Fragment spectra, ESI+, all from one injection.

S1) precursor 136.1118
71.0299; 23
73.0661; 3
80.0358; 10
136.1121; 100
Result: Ion formula probably C9H14N+. Observed at 459 s.

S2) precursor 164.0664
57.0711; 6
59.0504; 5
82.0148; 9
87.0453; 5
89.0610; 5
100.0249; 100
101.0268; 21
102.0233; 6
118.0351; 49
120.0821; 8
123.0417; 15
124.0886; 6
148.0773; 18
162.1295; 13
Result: Reads as magnesium adduct ion (MgC6H10N3O+). A better scan would help confirm this. (p = 0.88). Observed at 459 s.

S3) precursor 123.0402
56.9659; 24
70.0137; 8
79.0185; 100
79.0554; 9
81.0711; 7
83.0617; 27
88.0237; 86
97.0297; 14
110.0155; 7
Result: Not annotated. Observed at 459 s.

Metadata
Organism listed for the study: Law enforcement seizures, Powder
Study design: Forty-two seized new psychoactive substance powders were dissolved in methanol and analysed by LC-HRMS to test spectrum-based screening against a crowd-sourced consensus fragment library. Each sample is a different compound, so there are no experimental groups to compare.
Material: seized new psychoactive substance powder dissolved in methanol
Extract: methanol
Dataset: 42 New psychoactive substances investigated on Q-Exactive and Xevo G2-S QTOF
